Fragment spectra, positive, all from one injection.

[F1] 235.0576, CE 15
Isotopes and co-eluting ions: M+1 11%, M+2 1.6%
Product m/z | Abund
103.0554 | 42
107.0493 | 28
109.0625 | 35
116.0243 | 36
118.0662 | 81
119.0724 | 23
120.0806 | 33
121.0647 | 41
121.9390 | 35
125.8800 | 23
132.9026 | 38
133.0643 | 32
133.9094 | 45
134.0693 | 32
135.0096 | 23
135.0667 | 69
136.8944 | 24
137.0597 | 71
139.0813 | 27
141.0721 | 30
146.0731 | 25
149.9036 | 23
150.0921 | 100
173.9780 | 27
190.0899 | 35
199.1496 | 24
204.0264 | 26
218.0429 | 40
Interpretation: Low-mass fragments fit 103.0554 C8H7+. RT 198 s.

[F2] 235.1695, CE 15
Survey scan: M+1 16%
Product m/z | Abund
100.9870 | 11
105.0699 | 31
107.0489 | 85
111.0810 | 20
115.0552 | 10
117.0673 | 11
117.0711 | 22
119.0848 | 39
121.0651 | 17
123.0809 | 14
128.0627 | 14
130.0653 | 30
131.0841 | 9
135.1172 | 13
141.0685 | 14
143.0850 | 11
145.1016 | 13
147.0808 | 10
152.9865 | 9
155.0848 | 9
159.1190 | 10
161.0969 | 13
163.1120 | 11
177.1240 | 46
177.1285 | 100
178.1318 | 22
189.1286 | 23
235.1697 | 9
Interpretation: Likely formula C15H22O2 ([M+H]+, ion C15H23O2+). Confidence 0.84. RT 170 s.
Ranked candidates for C15H22O2 [M+H]+: Curcumenone, CC(=O)CCC1C2CC(=C(C)C)C(=O)CC12C: 0.06 | Petasol, C=C(C)C1CC2(C)C(=CC1=O)CCC(O)C2C: 0.04 | CC12CC(=O)C=C1C1(C)CC1C(C(C)(C)O)C2: 0.03 | something else: 0.87
Peak assignments: m/z 105.0699 C8H9+ | m/z 107.0489 C7H7O+ | m/z 111.0810 C7H11O+ | m/z 115.0552 C9H7+ | m/z 117.0711 C9H9+ | m/z 119.0848 C9H11+ | m/z 121.0651 C8H9O+ | m/z 123.0809 C8H11O+ | m/z 135.1172 C10H15+ | m/z 145.1016 C11H13+ (C4H10O2 lost) | m/z 147.0808 C10H11O+ (C5H12O lost) | m/z 155.0848 C12H11+ (C3H12O2 lost) | m/z 161.0969 C11H13O+ (C4H10O lost) | m/z 163.1120 C11H15O+ (C4H8O lost) | m/z 177.1285 C12H17O+ (C3H6O lost) | m/z 189.1286 C13H17O+ (C2H6O lost) | m/z 235.1697 C15H23O2+ (precursor)

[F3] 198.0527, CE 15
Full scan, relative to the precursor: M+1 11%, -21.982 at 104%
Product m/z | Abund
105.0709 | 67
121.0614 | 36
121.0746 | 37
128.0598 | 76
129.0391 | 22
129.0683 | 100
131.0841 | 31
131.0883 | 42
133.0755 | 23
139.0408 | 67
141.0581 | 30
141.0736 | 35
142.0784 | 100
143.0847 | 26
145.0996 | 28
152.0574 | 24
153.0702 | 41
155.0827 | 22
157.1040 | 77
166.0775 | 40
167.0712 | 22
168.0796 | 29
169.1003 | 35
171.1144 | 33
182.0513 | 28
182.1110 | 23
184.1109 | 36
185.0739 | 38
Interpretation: Tentative composition C10H9NNaO2+. Another ion of the same compound would help confirm this. Some main peaks are unassigned, so the spectrum may be mixed. RT 170 s.

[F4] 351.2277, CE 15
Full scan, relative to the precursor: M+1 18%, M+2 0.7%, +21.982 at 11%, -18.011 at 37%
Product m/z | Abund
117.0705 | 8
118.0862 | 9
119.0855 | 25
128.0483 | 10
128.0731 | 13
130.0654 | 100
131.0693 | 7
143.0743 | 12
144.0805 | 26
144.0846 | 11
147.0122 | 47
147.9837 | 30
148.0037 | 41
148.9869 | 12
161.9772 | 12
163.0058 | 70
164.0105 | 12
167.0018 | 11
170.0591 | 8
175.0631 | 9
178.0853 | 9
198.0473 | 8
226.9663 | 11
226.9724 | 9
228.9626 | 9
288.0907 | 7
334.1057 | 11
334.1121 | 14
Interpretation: Tentative composition C19H31N2O4+. Another ion of the same compound would help confirm this. Some main peaks are unassigned, so the spectrum may be mixed. RT 168 s.

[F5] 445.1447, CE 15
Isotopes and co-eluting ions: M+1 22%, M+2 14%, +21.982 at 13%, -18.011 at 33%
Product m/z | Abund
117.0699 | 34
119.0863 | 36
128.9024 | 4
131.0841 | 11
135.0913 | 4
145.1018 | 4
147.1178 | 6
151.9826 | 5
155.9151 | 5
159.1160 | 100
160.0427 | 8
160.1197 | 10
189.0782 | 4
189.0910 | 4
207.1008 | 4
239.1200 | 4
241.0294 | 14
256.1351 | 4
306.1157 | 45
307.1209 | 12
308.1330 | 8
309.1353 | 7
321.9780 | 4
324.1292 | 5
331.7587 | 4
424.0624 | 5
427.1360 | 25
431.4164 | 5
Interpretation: Neutral losses: H2O to 427.1360. Low-mass fragments fit 147.1178 C11H15+, 119.0863 C9H11+, 117.0699 C9H9+. Ranked ion formulas (unconfirmed): C22H23ClFN4O3+ 0.09. RT 174 s.

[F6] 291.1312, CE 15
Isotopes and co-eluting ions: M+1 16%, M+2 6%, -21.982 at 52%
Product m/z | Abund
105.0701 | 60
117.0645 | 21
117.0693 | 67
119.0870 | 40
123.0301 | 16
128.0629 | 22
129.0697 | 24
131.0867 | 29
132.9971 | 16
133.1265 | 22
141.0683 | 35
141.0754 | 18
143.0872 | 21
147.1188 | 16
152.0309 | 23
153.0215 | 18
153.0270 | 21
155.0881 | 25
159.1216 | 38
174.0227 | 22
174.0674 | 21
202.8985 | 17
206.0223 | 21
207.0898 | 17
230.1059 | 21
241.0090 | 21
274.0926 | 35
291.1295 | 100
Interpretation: Low-mass fragments fit 131.0867 C10H11+, 105.0701 C8H9+. RT 198 s.

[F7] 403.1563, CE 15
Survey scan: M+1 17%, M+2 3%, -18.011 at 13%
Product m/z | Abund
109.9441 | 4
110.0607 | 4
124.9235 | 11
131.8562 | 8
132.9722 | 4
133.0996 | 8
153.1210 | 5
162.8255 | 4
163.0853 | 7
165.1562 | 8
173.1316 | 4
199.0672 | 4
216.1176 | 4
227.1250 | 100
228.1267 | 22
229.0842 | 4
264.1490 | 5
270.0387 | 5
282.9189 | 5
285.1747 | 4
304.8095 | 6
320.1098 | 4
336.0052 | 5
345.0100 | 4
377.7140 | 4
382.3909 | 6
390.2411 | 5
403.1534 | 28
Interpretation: Composition C16H28NaO10+; not identified further. A better scan would help confirm this. Confidence 0.93. RT 186 s.
Peak assignments: m/z 227.1250 C10H20NaO4+ | m/z 229.0842 C14H13O3+ | m/z 403.1534 C16H28NaO10+ (precursor)

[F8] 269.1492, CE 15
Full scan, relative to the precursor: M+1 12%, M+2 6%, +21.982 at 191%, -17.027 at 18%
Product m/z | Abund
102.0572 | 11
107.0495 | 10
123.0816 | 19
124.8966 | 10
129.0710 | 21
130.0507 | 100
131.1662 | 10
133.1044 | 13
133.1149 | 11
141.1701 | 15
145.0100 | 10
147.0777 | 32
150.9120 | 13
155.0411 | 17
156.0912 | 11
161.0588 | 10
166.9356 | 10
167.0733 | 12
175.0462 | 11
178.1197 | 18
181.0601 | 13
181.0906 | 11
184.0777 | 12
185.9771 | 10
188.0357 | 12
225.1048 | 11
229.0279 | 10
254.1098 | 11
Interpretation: Ranked ion formulas (unconfirmed): C13H21N2O4+ 0.61. The first would be C13H20N2O4 as [M+H]+. Under C13H21N2O4+: assigned ions: 181.0601 C8H9N2O3+, 161.0588 C10H9O2+, 147.0777 C5H11N2O3+, 130.0507 C5H8NO3+, 129.0710 C10H9+, 123.0816 C8H11O+, 107.0495 C7H7O+. RT 199 s.

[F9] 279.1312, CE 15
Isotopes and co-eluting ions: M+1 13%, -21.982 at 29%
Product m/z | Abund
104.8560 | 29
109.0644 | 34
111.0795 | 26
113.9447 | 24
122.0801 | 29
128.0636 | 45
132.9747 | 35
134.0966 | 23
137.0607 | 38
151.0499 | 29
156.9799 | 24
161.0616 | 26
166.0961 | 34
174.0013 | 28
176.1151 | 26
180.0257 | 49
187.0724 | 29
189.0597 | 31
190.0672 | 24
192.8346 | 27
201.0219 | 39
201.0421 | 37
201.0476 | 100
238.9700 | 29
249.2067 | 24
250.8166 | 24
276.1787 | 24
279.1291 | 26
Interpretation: Composition C12H20N2NaO4+; not identified further. A better scan would help confirm this. Some main peaks are unassigned, so the spectrum may be mixed. RT 178 s.

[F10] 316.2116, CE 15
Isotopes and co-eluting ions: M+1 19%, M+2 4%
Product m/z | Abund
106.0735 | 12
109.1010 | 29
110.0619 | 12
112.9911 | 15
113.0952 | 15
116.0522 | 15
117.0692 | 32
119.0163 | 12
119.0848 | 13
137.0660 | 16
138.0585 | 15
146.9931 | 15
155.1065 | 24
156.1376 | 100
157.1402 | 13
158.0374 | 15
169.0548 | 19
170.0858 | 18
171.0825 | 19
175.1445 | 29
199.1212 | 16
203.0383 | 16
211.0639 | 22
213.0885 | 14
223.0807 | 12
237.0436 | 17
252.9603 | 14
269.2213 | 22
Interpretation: Tentative composition C16H30NO5+. Some main peaks are unassigned, so the spectrum may be mixed. RT 191 s.

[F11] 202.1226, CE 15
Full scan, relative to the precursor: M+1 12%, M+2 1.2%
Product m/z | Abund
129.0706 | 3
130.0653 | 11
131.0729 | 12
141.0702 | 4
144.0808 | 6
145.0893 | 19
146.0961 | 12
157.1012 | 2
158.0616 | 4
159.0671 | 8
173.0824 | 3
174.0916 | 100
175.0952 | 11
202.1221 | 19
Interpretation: [M+H]+ of C13H15NO; best candidate, uncertain: 6-ethoxy-2,4-dimethylquinoline, CCOc1ccc2nc(C)cc(C)c2c1. Confidence 0.66. RT 189 s.
Ranked candidates for C13H15NO [M+H]+: 6-ethoxy-2,4-dimethylquinoline, CCOc1ccc2nc(C)cc(C)c2c1: 0.66 | something else: 0.34
Peak assignments: m/z 130.0653 C9H8N+ (C4H8O lost) | m/z 144.0808 C10H10N+ (C3H6O lost) | m/z 146.0961 C10H12N+ (C3H4O lost) | m/z 174.0916 C11H12NO+ (C2H4 lost) | m/z 202.1221 C13H16NO+ (precursor)

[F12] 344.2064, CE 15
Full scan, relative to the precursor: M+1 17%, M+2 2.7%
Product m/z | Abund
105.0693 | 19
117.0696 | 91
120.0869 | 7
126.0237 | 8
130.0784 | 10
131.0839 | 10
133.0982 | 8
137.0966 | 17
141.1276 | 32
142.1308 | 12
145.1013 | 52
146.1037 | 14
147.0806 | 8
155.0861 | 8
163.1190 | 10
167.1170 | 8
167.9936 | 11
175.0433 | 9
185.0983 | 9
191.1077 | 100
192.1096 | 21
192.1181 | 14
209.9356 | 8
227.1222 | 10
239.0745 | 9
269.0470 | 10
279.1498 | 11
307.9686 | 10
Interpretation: Tentative composition C17H30NO6+. A better scan would help confirm this. Confidence 0.78. RT 185 s.
Peak assignments: m/z 105.0693 C8H9+ | m/z 117.0696 C9H9+ | m/z 137.0966 C9H13O+ | m/z 141.1276 C9H17O+ | m/z 145.1013 C11H13+ | m/z 147.0806 C10H11O+ | m/z 155.0861 C12H11+

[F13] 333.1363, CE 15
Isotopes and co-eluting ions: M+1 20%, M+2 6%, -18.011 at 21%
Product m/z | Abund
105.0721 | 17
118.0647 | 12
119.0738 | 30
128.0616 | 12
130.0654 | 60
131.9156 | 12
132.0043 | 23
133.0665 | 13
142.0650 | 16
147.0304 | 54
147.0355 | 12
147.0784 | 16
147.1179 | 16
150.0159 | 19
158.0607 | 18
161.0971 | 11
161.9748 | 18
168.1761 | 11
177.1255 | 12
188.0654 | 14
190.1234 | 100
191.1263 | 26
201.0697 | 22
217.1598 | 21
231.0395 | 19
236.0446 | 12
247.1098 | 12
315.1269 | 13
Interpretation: Neutral losses: H2O to 315.1269. Low-mass fragments fit 147.1179 C11H15+, 142.0650 C10H8N+, 130.0654 C9H8N+. Commonly read as 130.0654 (indole methylene), though other structures fit. RT 167 s.

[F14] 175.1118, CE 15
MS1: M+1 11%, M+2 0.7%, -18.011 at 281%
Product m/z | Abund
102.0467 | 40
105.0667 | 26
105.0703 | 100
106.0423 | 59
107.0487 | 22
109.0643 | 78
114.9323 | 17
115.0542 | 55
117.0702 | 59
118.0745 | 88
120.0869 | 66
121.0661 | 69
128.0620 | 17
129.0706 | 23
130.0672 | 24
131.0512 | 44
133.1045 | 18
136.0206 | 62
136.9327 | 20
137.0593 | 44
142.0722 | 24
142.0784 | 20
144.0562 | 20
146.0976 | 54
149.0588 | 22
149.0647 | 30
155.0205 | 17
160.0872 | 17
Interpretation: Tentative composition C12H15O+. RT 197 s.

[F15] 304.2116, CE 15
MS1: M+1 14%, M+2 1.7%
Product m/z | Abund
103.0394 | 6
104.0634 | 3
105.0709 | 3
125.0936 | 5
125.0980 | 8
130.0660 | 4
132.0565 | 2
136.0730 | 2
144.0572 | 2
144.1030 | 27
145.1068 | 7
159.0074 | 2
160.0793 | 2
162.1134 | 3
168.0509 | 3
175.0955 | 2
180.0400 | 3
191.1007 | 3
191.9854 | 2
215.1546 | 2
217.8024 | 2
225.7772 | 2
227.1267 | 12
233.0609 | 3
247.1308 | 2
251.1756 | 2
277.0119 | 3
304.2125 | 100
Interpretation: Low-mass fragments fit 144.1030 C7H14NO2+, 130.0660 C9H8N+, 105.0709 C8H9+, 103.0394 C4H7O3+. Commonly read as 130.0660 (indole methylene), though other structures fit. Ranked ion formulas (unconfirmed): C15H30NO5+ 0.42. RT 203 s.

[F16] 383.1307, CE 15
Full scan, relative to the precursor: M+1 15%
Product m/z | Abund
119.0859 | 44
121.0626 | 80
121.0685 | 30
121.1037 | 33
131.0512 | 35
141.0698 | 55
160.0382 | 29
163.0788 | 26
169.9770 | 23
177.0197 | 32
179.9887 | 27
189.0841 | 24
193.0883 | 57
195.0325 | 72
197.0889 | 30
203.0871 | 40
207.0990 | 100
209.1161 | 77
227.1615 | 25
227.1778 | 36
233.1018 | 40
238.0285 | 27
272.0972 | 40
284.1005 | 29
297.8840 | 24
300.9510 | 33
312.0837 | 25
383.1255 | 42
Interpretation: Neutral losses: C6H8O6 to 207.0990. Low-mass fragments fit 141.0698 C11H9+, 119.0859 C9H11+. RT 172 s.

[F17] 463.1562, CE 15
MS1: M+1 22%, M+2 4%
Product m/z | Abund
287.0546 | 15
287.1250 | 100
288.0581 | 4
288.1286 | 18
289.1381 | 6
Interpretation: Likely formula C21H28O10 ([M+Na]+, ion C21H28NaO10+). A better scan would help confirm this. Confidence 0.91. RT 200 s.
Ranked candidates for C21H28O10 [M+Na]+: gamma-CEHC glucuronide, Cc1c(OC2OC(C(=O)O)C(O)C(O)C2O)cc2c(c1C)OC(C)(CCC(=O)O)CC2: 0.40 | something else: 0.60
Peak assignments: m/z 287.0546 C13H12NaO6+ | m/z 287.1250 C15H20NaO4+

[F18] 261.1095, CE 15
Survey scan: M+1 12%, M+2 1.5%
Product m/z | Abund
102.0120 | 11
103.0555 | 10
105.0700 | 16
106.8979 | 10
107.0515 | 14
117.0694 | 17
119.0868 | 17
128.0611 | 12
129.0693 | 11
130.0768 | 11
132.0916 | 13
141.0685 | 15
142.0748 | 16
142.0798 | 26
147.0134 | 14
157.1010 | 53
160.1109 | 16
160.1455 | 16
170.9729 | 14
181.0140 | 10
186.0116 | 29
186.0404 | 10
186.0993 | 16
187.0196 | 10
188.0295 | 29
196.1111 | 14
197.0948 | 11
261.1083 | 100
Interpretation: Neutral losses: CH2O2 + H2O to 197.0948. Low-mass fragments fit 119.0868 C9H11+, 105.0700 C8H9+, 103.0555 C8H7+. RT 194 s.

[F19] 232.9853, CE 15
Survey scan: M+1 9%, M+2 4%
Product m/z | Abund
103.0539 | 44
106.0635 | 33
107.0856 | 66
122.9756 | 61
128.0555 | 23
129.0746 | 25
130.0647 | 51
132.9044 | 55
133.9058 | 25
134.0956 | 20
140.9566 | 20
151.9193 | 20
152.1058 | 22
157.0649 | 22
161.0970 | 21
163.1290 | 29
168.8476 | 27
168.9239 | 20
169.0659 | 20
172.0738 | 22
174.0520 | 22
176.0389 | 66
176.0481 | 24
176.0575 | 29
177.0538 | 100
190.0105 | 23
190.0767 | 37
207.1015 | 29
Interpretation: No confident match or formula. RT 175 s.

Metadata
Instrument: Waters SYNAPT G2-S
